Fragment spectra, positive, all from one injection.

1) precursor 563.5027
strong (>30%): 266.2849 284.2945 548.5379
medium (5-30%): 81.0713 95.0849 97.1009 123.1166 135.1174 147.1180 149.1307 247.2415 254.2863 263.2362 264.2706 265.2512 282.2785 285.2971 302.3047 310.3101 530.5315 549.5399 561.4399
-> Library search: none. Formula: undetermined. By mass alone: 123.1166 C9H15+, 97.1009 C7H13+. Eluted at 7.3 min.

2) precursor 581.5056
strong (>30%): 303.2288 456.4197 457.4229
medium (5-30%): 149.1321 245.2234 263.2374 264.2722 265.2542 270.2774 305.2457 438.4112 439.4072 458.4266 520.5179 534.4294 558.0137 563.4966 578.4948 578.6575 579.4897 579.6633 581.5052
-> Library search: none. Formula: undetermined. By mass alone: 149.1321 C11H17+. Eluted at 7.8 min.

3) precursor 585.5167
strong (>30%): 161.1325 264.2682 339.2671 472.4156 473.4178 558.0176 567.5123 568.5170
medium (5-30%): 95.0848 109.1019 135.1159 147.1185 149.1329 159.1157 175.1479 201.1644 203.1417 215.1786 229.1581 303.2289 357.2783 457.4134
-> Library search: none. Formula: undetermined. By mass alone: 161.1325 C12H17+, 149.1329 C11H17+. Eluted at 8.0 min.

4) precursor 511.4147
strong (>30%): 511.4152 [precursor]
medium (5-30%): 81.0704 [C6H9+] 95.0857 [C7H11+] 107.0861 [C8H11+] 109.1005 [C8H13+] 121.1011 [C9H13+] 123.1182 127.0384 [C6H7O3+] 135.1151 147.1163 [C11H15+] 149.1316 [C11H17+] 153.0552 [C8H9O3+] 161.1326 [C12H17+] 163.1484 [C12H19+] 201.1655 215.1797 [C16H23+] 254.2832 257.2260 [C19H29+] 339.2903 [C21H39O3+] 341.3074 397.3846 398.3845
-> Ion formula probably C34H55O3+. A better scan would help confirm this. Eluted at 8.1 min.

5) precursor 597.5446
strong (>30%): 149.1330 [C11H17+] 247.2418 [C18H31+] 265.2522 [C18H33O+] 283.2620 297.2782 [C19H37O2+]
medium (5-30%): 95.0863 [C7H11+] 109.1030 111.0817 121.1000 125.0978 135.1172 [C10H15+] 137.1307 139.1116 [C9H15O+] 153.1288 163.1475 [C12H19+] 177.1627 248.2449 266.2545 310.3115 550.4620 594.4977 595.4666
-> Ion C37H73O5+, likely [M+H]+ of C37H72O5; structure open. Likely class: Fatty Acyls. Eluted at 8.1 min.
Chance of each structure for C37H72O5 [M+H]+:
- (18-methoxy-18-oxooctadecan-7-yl) 12-hydroxyoctadecanoate, CCCCCCC(O)CCCCCCCCCCC(=O)OC(CCCCCC)CCCCCCCCCCC(=O)OC 26%
- something else 74%

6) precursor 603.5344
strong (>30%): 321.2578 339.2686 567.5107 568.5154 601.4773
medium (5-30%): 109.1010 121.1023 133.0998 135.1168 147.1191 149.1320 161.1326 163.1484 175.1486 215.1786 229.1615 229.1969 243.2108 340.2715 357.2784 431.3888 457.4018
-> Ion formula probably C39H71O4+. Eluted at 8.1 min.

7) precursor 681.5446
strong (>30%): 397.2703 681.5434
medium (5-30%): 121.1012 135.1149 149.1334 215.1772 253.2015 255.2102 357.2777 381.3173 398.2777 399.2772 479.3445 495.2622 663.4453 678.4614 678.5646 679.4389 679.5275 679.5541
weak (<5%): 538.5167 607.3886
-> Ion formula probably C44H73O5+. Another ion of the same compound would help confirm this. Eluted at 8.2 min.

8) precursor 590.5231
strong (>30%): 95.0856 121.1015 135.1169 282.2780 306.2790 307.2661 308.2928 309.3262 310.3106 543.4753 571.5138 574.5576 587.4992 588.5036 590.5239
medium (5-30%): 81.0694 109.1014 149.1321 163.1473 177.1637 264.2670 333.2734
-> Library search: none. Formula: undetermined. By mass alone: 149.1321 C11H17+, 135.1169 C10H15+, 121.1015 C9H13+, 109.1014 C8H13+, 95.0856 C7H11+, 81.0694 C6H9+. Eluted at 8.2 min.
